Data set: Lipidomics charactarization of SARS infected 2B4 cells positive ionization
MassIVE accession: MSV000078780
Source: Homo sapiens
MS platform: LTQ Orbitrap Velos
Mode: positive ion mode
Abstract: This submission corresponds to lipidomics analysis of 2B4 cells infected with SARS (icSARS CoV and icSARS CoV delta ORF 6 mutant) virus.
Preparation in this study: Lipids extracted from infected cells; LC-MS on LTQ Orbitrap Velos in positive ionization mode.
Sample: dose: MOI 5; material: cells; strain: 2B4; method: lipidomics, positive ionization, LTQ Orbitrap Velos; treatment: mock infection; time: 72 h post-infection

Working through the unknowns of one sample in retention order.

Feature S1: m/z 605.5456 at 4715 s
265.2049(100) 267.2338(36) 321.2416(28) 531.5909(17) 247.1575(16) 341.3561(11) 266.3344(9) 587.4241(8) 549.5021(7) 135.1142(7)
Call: Ion formula probably C39H73O4+.

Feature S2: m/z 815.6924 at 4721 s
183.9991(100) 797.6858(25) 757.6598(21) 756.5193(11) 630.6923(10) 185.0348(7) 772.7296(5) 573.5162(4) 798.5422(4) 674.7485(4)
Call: Ion formula probably C47H96N2O6P+. Confidence 0.68.
Assigned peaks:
183.9991 C3H7NO6P+
185.0348 C8H10O3P+
797.6858 C47H94N2O5P+ loss of H2O

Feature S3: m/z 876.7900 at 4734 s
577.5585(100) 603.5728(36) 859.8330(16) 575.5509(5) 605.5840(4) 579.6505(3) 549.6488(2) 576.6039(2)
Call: Ion formula probably C55H106NO6+. This scan alone may not settle the call.

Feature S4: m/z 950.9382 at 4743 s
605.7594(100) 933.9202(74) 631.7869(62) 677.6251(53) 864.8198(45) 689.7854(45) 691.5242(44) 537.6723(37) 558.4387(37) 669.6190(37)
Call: Ion formula probably C61H124NO5+. This scan alone may not settle the call.

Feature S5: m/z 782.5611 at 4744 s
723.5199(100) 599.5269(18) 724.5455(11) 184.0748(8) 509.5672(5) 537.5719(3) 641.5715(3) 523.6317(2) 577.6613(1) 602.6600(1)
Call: Ion formula probably C42H82NNaO8P+. This scan alone may not settle the call.

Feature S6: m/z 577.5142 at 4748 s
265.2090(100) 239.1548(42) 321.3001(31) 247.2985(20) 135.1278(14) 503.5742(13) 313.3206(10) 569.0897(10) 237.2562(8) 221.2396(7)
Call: Ion formula probably C37H69O4+.

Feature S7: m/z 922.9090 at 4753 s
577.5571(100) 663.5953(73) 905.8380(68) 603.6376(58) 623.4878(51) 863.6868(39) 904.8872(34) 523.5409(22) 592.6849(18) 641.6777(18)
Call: Ion formula probably C59H120NO5+. Some main peaks are unassigned, so the spectrum may be mixed.

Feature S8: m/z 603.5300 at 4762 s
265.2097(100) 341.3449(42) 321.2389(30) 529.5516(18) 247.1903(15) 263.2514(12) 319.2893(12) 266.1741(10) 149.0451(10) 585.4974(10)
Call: Ion formula probably C39H71O4+.

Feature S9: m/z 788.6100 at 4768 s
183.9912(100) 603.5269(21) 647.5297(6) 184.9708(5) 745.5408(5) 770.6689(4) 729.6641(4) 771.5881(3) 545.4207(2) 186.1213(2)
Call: A weak lead: PA 41:2, C44H83O8P, [M+NH4]+. Confidence 0.53.
Assigned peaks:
183.9912 C7H5O4P+•
603.5269 C39H71O4+ loss of C5H16NO4P
647.5297 C37H76O6P+ loss of C7H11NO2

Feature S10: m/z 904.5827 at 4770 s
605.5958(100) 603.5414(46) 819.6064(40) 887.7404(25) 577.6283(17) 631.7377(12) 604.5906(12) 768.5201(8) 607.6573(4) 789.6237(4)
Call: A weak lead: PI 38:4, C47H83O13P, [M+NH4]+. Confidence 0.58.
Assigned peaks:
603.5414 C36H76O4P+
605.5958 C44H77+

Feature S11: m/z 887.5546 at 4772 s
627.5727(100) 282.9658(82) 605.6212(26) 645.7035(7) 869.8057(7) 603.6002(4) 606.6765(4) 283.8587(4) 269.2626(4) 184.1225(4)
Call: Composition C45H85NaO13P+; not identified further. This scan alone may not settle the call.

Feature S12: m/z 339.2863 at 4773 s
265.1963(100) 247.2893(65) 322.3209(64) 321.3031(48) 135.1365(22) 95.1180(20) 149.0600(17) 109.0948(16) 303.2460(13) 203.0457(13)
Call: Composition C21H39O3+; not identified further. This scan alone may not settle the call. Some main peaks are unassigned, so the spectrum may be mixed.

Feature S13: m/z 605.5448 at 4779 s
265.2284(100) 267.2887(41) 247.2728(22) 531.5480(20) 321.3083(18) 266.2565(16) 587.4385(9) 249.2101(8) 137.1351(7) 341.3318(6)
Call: Ion formula probably C39H73O4+. This scan alone may not settle the call.

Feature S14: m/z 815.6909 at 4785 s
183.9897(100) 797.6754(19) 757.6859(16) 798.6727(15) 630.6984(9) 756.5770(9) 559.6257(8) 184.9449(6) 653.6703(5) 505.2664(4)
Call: Ion formula probably C47H96N2O6P+. This scan alone may not settle the call. Confidence 0.78.
Assigned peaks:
183.9897 C7H5O4P+•
757.6859 C45H94N2O4P+ loss of C2H2O2
798.6727 C47H93NO6P+ loss of NH3

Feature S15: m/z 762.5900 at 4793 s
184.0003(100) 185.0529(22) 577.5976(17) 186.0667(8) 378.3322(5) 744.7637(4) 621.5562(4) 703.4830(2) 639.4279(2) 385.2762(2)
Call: A weak lead: PC 34:0, C42H84NO8P, [M+H]+. This scan alone may not settle the call. Confidence 0.62.
Assigned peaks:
184.0003 C3H7NO6P+
378.3322 C24H44NO2+

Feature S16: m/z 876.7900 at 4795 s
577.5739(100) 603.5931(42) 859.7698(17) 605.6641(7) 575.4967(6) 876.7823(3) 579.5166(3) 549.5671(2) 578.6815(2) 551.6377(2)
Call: Ion formula probably C55H106NO6+. This scan alone may not settle the call. Confidence 0.80.
Assigned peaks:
575.4967 C37H67O4+
859.7698 C55H103O6+ loss of NH3

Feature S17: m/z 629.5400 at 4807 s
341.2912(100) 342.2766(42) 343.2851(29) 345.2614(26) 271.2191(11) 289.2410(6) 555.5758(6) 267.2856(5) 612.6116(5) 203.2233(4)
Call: Candidate ion formulas, none certain: C36H73N2O6+ 0.24. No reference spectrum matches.

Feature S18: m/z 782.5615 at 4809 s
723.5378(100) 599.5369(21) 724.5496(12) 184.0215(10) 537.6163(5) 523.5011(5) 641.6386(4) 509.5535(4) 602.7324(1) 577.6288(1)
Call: Composition C42H82NNaO8P+; not identified further. This scan alone may not settle the call.

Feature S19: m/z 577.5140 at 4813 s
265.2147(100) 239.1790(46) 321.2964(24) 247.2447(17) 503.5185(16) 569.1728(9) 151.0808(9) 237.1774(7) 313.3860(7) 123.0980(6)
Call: Ion formula probably C37H69O4+. Confidence 0.76.
Assigned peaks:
239.1790 C18H23+
265.2147 C17H29O2+

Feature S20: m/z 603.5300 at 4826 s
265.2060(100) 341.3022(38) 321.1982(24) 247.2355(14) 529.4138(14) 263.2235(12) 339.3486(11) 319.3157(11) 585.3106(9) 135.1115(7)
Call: Ion formula probably C39H71O4+.

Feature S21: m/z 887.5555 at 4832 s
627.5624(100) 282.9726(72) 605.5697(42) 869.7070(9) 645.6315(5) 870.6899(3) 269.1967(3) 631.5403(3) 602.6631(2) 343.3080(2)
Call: Ion formula probably C47H84O13P+. This scan alone may not settle the call.

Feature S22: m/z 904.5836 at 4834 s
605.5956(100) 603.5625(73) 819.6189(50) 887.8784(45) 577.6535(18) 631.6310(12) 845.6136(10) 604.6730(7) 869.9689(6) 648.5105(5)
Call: Likely the lipid PI 38:4 (C47H83O13P, [M+NH4]+).

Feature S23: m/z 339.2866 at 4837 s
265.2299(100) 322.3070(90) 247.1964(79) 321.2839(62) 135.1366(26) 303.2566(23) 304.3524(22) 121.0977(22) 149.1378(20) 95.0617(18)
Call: Composition C21H39O3+; not identified further. This scan alone may not settle the call. Some main peaks are unassigned, so the spectrum may be mixed.

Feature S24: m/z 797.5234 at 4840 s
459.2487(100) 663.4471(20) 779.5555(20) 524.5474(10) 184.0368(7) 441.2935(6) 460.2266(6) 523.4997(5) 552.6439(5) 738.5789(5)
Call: Ion formula probably C42H79NaO10P+.
Assigned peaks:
459.2487 C23H40O7P+

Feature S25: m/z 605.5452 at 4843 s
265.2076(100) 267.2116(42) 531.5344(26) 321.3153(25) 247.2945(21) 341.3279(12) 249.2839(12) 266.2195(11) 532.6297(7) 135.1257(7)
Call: Ion formula probably C39H73O4+. This scan alone may not settle the call.

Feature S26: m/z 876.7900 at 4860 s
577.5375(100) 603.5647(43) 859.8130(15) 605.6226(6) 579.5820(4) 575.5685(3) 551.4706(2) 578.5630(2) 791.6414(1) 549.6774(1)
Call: Ion formula probably C55H106NO6+. This scan alone may not settle the call. Confidence 0.68.
Assigned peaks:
603.5647 C40H75O3+
605.6226 C41H81O2+

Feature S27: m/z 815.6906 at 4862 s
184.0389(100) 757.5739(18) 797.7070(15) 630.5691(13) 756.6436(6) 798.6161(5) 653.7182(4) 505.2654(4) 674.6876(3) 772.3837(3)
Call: Ion formula probably C47H96N2O6P+. This scan alone may not settle the call.

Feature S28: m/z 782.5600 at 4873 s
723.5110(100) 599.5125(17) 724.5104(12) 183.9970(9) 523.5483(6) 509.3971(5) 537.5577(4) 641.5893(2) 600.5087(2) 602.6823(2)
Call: Ion formula probably C44H81NO8P+. This scan alone may not settle the call. Confidence 0.60.
Assigned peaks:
537.5577 C36H73O2+
723.5110 C41H74NO7P+•

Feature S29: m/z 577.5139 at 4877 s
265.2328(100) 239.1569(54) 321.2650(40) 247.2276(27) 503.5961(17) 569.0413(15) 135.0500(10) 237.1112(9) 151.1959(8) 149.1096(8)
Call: Composition C37H69O4+; not identified further. This scan alone may not settle the call.

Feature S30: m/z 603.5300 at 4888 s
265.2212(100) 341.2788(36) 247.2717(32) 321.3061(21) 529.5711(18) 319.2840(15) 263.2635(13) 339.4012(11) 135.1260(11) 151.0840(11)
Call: Ion formula probably C39H71O4+. Some main peaks are unassigned, so the spectrum may be mixed.
